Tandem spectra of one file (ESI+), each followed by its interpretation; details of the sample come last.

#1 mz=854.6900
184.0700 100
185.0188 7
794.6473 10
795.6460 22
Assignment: Best ion formula, uncertain: C50H95NO7P+. The selected precursor is its M+2 isotope peak. Elutes at 24.0 min.

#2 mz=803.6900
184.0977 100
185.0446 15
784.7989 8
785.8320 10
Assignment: Best ion formula, uncertain: C46H94N2O6P+. The selected precursor is its M+2 isotope peak. Confidence 0.62. Elutes at 24.0 min.

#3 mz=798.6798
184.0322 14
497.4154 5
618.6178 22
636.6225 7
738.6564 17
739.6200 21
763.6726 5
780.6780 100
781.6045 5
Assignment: Composition C47H92NO8+; not identified further. This scan alone may not settle the call. Elutes at 24.1 min.

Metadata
Species: Homo sapiens
Mass spectrometer: LTQ Velos ETD
Sample: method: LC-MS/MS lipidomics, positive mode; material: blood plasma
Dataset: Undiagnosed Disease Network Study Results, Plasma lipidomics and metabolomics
